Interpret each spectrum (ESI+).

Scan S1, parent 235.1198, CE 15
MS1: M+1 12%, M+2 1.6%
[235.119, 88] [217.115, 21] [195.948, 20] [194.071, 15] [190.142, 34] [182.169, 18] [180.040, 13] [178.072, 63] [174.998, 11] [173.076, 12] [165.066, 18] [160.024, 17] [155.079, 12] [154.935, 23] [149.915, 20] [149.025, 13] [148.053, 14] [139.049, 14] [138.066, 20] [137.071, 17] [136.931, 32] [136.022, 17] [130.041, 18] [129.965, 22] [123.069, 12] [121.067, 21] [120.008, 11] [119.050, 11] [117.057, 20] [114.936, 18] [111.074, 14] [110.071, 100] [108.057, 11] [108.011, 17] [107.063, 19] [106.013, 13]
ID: The ion is C11H15N4O2+. A better scan would help confirm this. Much of the strong signal is not assigned to this ion. Observed at 1.1 min.

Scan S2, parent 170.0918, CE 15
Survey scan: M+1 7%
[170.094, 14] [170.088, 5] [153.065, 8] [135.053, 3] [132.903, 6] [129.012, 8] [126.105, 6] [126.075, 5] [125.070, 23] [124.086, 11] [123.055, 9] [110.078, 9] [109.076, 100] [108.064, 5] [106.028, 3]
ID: The ion is C7H12N3O2+. A better scan would help confirm this. Confidence 0.98. Observed at 0.6 min.
Structure candidates for C7H11N3O2 [M+H]+, most likely first: Ipronidazole, CC(C)c1ncc([N+](=O)[O-])n1C, p=5%; 1-Methyl-L-histidine, Cn1cnc(CC(N)C(=O)O)c1, p=5%; 3-methylhistidine, Cn1cncc1CC(N)C(=O)O, p=4%; other, p=86%
Assigned peaks: 109.076 = C6H9N2+ loss of CH3NO2; 123.055 = C6H7N2O+ loss of CH5NO; 153.065 = C7H9N2O2+ loss of NH3; 170.094 = C7H12N3O2+ (precursor)

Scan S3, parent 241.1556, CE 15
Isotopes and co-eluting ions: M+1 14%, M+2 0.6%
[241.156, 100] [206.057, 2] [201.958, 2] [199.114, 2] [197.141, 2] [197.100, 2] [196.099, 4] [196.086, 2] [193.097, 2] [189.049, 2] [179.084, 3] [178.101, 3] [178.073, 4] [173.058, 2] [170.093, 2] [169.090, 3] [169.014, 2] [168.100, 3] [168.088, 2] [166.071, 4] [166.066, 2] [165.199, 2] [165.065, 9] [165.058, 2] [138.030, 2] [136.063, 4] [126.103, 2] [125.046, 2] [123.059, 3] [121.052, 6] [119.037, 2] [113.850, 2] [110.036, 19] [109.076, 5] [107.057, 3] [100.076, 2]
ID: The ion is C12H21N2O3+. A better scan would help confirm this. Confidence 0.91. Observed at 1.0 min.
Assigned peaks: 100.076 = C5H10NO+; 109.076 = C6H9N2+; 193.097 = C10H13N2O2+ loss of C2H8O; 196.099 = C10H14NO3+ loss of C2H7N; 241.156 = C12H21N2O3+ (precursor)

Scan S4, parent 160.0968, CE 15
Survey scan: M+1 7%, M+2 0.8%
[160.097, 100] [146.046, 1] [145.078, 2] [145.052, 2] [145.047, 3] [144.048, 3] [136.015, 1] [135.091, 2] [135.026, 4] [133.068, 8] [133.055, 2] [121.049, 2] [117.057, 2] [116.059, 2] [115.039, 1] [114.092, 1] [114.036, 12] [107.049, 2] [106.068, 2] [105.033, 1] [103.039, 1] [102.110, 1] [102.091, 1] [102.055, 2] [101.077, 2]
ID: Best ion formula, uncertain: C7H14NO3+. A better scan would help confirm this. Observed at 0.8 min.

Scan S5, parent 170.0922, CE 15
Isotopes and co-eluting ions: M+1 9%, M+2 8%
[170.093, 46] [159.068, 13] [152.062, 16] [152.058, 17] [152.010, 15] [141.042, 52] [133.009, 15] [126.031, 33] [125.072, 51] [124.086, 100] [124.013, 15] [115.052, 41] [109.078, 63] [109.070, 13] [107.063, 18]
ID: Ion C7H12N3O2+, likely [M+H]+ of C7H11N3O2; structure open. Observed at 1.0 min.

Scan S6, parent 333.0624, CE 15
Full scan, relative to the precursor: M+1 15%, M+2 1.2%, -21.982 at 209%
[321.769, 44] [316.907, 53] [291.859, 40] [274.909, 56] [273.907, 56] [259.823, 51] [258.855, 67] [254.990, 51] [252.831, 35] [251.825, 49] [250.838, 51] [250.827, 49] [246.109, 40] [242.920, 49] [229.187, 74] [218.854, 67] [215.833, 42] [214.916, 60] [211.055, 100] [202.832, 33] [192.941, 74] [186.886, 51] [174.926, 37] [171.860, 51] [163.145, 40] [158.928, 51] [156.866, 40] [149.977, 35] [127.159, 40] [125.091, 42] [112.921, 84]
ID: Best ion formula, uncertain: C12H14N4NaO4S+. This ion alone may not settle the call. Much of the strong signal is not assigned to this ion. Observed at 0.3 min.

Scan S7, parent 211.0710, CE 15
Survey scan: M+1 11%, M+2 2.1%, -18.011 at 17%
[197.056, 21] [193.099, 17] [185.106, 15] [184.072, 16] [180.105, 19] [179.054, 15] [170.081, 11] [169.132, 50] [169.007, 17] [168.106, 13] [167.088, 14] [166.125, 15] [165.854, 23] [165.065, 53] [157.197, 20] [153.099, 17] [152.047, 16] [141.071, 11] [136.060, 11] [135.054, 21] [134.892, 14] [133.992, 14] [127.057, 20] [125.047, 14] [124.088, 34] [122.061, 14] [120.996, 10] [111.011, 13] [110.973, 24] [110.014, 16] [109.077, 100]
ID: Best ion formula, uncertain: C9H11N2O4+. Much of the strong signal is not assigned to this ion. Observed at 0.9 min.

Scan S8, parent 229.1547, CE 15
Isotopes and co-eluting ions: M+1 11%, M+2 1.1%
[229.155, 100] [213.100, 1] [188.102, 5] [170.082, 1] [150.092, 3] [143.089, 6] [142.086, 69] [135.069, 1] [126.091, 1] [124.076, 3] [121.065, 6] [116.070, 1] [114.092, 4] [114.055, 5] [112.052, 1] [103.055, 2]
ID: Tentatively Tmap, CC(C(=O)N1CCCC1C(=O)[O-])[N+](C)(C)C (C11H21N2O3, [M]+). Confidence 0.67. Observed at 0.8 min.
Structure candidates, most likely first: Tmap, CC(C(=O)N1CCCC1C(=O)[O-])[N+](C)(C)C as [M]+, p=67%; C[N+](C)(C)CCC(=O)N1CCCC1C(=O)O as [M]+ (in silico), p=3%; other, p=30%
Assigned peaks: 114.055 = C5H8NO2+; 114.092 = C6H12NO+; 121.065 = C8H9O+; 124.076 = C7H10NO+; 142.086 = C7H12NO2+ loss of C4H9NO; 150.092 = C9H12NO+ loss of C2H9NO2; 229.155 = C11H21N2O3+ (precursor)

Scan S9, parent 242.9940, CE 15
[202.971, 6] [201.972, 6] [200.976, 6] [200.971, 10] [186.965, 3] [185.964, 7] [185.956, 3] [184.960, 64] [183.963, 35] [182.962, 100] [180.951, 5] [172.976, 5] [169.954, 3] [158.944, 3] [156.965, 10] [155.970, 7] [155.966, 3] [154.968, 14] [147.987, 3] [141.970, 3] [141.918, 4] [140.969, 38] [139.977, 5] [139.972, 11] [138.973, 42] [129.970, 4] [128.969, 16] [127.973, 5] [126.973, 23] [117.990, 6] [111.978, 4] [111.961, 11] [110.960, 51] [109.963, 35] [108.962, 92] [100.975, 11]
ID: Likely inorganic or metal-containing ion. Confidence 0.80. Observed at 0.6 min.

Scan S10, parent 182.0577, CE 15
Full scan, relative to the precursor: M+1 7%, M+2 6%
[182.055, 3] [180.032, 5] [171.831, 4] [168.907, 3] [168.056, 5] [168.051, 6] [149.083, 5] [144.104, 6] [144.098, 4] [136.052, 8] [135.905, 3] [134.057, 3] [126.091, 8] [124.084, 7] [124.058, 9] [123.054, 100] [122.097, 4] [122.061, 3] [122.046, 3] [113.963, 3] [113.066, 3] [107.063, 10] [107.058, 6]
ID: Best ion formula, uncertain: C7H13KNO2+. This ion alone may not settle the call. Much of the strong signal is not assigned to this ion. Observed at 0.8 min.

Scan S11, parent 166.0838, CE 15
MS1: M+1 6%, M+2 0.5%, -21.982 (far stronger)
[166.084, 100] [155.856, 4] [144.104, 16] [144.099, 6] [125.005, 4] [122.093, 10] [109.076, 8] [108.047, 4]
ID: Best ion formula, uncertain: C7H13NNaO2+. A better scan would help confirm this. Observed at 0.7 min.

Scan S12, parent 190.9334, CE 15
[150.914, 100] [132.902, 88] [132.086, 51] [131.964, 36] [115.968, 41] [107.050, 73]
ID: Likely inorganic or metal-containing ion. A better scan would help confirm this. Confidence 0.78. Observed at 0.5 min.

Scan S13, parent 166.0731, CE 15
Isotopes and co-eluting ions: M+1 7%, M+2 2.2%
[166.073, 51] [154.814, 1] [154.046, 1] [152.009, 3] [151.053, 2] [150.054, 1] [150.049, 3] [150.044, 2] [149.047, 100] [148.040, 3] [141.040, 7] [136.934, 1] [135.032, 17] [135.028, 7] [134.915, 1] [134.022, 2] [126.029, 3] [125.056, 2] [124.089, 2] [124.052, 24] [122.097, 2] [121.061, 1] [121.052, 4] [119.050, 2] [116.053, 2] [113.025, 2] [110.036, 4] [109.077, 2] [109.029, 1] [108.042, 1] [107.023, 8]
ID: Ion C6H8N5O+, likely [M+H]+ of C6H7N5O; structure open. Likely class: Imidazopyrimidines. A better scan would help confirm this. Confidence 0.93. Observed at 1.0 min.
Structure candidates for C6H7N5O [M+H]+, most likely first: 7-MeG, Cn1cnc2nc(N)nc(O)c21, p=31%; 1-Methylguanine, Cn1c(N)nc2nc[nH]c2c1=O, p=5%; other, p=64%
Assigned peaks: 107.023 = C5H3N2O+ loss of CH5N3; 121.052 = C5H5N4+ loss of CH3NO; 124.052 = C5H6N3O+ loss of CH2N2; 149.047 = C6H5N4O+ loss of NH3; 166.073 = C6H8N5O+ (precursor)

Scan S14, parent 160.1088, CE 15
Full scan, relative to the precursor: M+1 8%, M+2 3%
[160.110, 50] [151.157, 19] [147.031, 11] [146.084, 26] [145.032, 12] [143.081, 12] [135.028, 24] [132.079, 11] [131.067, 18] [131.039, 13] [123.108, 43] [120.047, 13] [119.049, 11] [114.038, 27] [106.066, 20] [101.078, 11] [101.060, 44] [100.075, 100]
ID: Mass differences fit C2H4 to 132.079. Observed at 1.1 min.

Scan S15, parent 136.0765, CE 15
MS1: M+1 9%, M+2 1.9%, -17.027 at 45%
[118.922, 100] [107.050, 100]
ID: The ion is C8H10NO+. A better scan would help confirm this. Observed at 1.1 min.

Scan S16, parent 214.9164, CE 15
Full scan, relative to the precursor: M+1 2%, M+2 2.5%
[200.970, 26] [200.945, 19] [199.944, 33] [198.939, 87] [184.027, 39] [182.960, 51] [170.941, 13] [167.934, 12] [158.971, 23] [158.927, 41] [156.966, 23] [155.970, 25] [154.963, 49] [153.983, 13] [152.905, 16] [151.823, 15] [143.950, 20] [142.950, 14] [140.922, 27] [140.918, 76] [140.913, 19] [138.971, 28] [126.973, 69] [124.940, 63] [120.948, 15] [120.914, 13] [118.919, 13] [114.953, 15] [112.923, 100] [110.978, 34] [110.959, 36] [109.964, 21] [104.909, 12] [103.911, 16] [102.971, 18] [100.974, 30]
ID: Likely inorganic or metal-containing ion. A better scan would help confirm this. Confidence 0.78. Observed at 0.5 min.

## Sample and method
MS platform: Waters SYNAPT G2-S
